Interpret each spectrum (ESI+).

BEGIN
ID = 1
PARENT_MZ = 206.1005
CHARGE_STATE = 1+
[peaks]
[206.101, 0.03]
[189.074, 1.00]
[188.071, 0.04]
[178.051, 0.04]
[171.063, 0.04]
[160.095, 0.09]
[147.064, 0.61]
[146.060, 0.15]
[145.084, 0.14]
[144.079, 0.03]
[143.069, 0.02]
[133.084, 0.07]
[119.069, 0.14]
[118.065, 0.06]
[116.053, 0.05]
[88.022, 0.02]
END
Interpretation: Reads as magnesium adduct ion (MgC8H17NO2Na+). Eluted at 282 s.

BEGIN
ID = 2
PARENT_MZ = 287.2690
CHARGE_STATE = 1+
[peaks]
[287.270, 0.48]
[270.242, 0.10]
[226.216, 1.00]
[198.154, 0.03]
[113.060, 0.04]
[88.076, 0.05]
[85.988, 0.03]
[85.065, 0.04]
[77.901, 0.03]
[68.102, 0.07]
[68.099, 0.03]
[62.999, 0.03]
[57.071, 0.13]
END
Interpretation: C16H35N2O2+; most likely C16H34N2O2 as [M+H]+. No structure assigned. Eluted at 385 s.

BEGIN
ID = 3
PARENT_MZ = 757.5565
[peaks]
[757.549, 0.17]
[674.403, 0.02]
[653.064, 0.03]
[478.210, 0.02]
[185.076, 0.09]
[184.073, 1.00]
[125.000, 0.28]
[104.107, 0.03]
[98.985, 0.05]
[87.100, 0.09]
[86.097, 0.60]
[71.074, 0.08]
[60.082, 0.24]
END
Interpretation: [M+H]+ of PC 34:3, C42H78NO8P. What was isolated is the M+1 isotope of that ion. Eluted at 714 s.

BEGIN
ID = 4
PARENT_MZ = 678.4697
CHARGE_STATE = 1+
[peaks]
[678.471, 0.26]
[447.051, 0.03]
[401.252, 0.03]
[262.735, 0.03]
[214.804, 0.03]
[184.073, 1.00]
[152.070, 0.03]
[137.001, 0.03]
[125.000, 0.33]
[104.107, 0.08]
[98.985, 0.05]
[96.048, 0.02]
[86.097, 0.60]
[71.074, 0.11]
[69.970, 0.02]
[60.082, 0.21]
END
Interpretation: C35H69NO9P+; most likely C35H68NO9P as [M+H]+. No structure assigned. Class: Glycerophospholipids. Eluted at 694 s.
Peaks: 678.471 precursor | 184.073 C5H15NO4P+ | 125.000 C2H6O4P+ | 104.107 C5H14NO+ | 98.985 H4O4P+ | 86.097 C5H12N+ | 60.082 C3H10N+

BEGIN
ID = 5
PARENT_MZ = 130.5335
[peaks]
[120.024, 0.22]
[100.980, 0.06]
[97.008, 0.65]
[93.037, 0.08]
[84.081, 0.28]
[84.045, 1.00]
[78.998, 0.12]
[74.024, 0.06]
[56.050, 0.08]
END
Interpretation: No confident formula. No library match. Eluted at 440 s.

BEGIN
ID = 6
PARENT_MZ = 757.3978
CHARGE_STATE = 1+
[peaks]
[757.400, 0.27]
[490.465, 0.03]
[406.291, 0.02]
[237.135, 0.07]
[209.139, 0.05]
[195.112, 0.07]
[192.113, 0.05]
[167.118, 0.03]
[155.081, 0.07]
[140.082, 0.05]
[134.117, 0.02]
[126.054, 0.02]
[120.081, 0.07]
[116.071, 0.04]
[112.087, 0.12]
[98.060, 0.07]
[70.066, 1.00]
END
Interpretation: Tentatively [des-Phe(8), des-Arg(9)]-bradykinin, N=C(N)NCCCC(N)C(=O)N1CCCC1C(=O)N1CCCC1C(=O)NCC(=O)NC(Cc1ccccc1)C(=O)NC(CO)C(=O)N1CCCC1C(=O)O or a related isomer (C35H52N10O9, [M+H]+). Class: Polypeptides. Eluted at 279 s.
Possible structures for C35H52N10O9 [M+H]+ (probability): 62% [des-Phe(8), des-Arg(9)]-bradykinin, N=C(N)NCCCC(N)C(=O)N1CCCC1C(=O)N1CCCC1C(=O)NCC(=O)NC(Cc1ccccc1)C(=O)NC(CO)C(=O)N1CCCC1C(=O)O | 38% something else
Peaks: 757.400 precursor | 209.139 C9H21O5+ | 155.081 C7H11N2O2+ | 140.082 C6H10N3O+ | 120.081 C8H10N+ | 116.071 C5H10NO2+ | 112.087 C5H10N3+ | 98.060 C5H8NO+ | 70.066 C4H8N+

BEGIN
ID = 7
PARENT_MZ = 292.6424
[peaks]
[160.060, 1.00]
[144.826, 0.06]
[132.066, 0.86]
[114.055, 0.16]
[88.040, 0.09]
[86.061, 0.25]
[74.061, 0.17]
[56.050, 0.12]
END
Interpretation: No confident formula. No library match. Eluted at 439 s.

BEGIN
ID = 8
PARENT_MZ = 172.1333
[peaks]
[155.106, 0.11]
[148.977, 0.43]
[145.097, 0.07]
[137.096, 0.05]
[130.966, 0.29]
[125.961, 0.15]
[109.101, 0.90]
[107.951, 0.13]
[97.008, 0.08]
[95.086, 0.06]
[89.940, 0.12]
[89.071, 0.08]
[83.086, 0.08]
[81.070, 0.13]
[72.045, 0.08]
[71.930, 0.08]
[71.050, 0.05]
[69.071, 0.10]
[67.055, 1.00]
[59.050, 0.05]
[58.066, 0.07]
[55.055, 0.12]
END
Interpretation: C9H18NO2+; most likely C9H14O2 as [M+NH4]+. No structure assigned. Eluted at 314 s.
Peaks: 155.106 C9H15O2+ (loss of NH3) | 137.096 C9H13O+ (loss of H2O + NH3) | 109.101 C8H13+ (loss of CH5NO2) | 95.086 C7H11+ (loss of C2H7NO2) | 83.086 C6H11+ (loss of C3H7NO2) | 81.070 C6H9+ (loss of C3H9NO2) | 71.050 C4H7O+ | 69.071 C5H9+ | 67.055 C5H7+ | 59.050 C3H7O+ | 55.055 C4H7+

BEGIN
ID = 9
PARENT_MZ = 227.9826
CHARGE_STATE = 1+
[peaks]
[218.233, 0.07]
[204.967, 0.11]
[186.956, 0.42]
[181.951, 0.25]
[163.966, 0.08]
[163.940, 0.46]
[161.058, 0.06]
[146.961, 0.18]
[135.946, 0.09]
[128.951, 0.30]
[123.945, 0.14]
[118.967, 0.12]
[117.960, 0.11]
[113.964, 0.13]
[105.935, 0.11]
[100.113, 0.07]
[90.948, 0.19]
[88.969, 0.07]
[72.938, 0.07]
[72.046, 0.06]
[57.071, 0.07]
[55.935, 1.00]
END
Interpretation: Likely inorganic or metal-containing ion. Eluted at 504 s.

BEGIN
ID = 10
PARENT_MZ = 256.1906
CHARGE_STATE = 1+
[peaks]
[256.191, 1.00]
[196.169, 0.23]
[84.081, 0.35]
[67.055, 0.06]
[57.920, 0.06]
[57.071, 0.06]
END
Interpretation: C14H26NO3+; most likely C14H25NO3 as [M+H]+. No structure assigned. Class: Carboxylic acids and derivatives. Eluted at 327 s.
Possible structures for C14H25NO3 [M+H]+ (probability): 7% CC(=O)OC1CC2CC(OCC(C)C)C(C1)N2C | 4% 2-(2-ethylhexanoylamino)hex-5-enoic acid, C=CCCC(NC(=O)C(CC)CCCC)C(=O)O | 3% 2-[(3-ethyl-2-methylpentanoyl)amino]hex-5-enoic acid, C=CCCC(NC(=O)C(C)C(CC)CC)C(=O)O | 86% something else
Peaks: 256.191 precursor | 84.081 C5H10N+ | 67.055 C5H7+ | 57.071 C4H9+

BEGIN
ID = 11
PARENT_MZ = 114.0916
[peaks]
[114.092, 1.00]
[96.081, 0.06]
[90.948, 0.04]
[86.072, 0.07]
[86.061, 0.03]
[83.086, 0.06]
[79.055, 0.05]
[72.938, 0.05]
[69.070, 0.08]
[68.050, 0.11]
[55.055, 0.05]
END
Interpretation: [M+H]+ of C6H11NO, probably Caprolactam, OC1=NCCCCC1. Eluted at 505 s.
Possible structures for C6H11NO [M+H]+ (probability): 78% Caprolactam, OC1=NCCCCC1 | 3% Cyclohexanone oxime, ON=C1CCCCC1 | 19% something else
Peaks: 114.092 precursor | 96.081 C6H10N+ (loss of H2O) | 86.061 C4H8NO+ (loss of C2H4) | 79.055 C6H7+ (loss of H2O + NH3) | 69.070 C5H9+ (loss of CH3NO) | 68.050 C4H6N+ (loss of C2H6O) | 55.055 C4H7+ (loss of C2H5NO)

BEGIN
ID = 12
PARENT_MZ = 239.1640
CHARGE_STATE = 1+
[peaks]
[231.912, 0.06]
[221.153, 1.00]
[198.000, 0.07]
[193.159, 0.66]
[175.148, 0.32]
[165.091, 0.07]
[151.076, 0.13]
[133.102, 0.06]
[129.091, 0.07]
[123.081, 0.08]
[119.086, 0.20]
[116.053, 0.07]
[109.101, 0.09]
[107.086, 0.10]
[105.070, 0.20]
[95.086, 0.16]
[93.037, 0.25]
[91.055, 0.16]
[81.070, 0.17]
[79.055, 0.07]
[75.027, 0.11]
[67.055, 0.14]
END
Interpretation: Tentatively 3,4-Dimethyl-5-pentyl-2-furanpropanoic acid, CCCCCc1oc(CCC(=O)O)c(C)c1C (C14H22O3, [M+H]+). Eluted at 445 s.
Possible structures for C14H22O3 [M+H]+ (probability): 57% 3,4-Dimethyl-5-pentyl-2-furanpropanoic acid, CCCCCc1oc(CCC(=O)O)c(C)c1C | 43% something else
Peaks: 193.159 C13H21O+ (loss of CH2O2) | 175.148 C13H19+ (loss of CH2O2 + H2O) | 151.076 C9H11O2+ (loss of C5H12O) | 133.102 C10H13+ | 129.091 C7H13O2+ | 123.081 C8H11O+ | 119.086 C9H11+ | 109.101 C8H13+ | 107.086 C8H11+ | 105.070 C8H9+ | 95.086 C7H11+ | 91.055 C7H7+ | 81.070 C6H9+ | 79.055 C6H7+ | 67.055 C5H7+

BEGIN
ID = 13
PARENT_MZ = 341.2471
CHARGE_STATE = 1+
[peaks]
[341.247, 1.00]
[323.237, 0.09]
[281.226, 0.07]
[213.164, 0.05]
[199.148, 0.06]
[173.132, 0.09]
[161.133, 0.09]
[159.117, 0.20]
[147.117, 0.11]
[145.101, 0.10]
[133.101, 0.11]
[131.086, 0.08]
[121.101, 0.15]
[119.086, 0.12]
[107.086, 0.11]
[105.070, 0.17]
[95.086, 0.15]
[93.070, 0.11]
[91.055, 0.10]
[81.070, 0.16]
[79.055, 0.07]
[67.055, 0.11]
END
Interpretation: C23H33O2+; most likely C23H36O4 as [M+H-2H2O]+. No structure assigned. Class: Steroids and steroid derivatives. Eluted at 368 s.
Peaks: 341.247 precursor | 323.237 C23H31O+ (loss of H2O) | 213.164 C16H21+ | 199.148 C15H19+ | 173.132 C13H17+ | 161.133 C12H17+ | 159.117 C12H15+ | 147.117 C11H15+ | 145.101 C11H13+ | 133.101 C10H13+ | 131.086 C10H11+ | 121.101 C9H13+ | 119.086 C9H11+ | 107.086 C8H11+ | 105.070 C8H9+ | 95.086 C7H11+ | 93.070 C7H9+ | 91.055 C7H7+ | 81.070 C6H9+ | 79.055 C6H7+ | 67.055 C5H7+

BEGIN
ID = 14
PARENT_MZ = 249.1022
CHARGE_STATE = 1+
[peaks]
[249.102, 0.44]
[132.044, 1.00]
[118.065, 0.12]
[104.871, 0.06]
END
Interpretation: C16H13N2O+; most likely C16H12N2O as [M+H]+. No structure assigned. Eluted at 304 s.
Peaks: 249.102 precursor | 132.044 C8H6NO+ | 118.065 C8H8N+

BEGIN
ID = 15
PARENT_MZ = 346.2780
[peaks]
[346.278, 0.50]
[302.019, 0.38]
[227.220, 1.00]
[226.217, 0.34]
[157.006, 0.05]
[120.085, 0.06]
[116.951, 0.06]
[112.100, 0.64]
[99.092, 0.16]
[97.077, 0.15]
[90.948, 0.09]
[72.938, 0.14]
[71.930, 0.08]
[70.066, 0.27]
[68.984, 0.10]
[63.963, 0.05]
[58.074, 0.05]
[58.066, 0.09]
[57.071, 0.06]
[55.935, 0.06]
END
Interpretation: No confident formula. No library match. Eluted at 422 s.

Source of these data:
Organism: Mus musculus
Mass spectrometer: Q Exactive
Preparation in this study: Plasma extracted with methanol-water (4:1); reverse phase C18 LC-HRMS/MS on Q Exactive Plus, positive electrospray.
Material: blood plasma
Treatment: prebiotic
Strain: C57Bl/6j
Health: healthy
Method: C18 positive, Q Exactive Plus
Extract: methanol-water (4:1)
Title: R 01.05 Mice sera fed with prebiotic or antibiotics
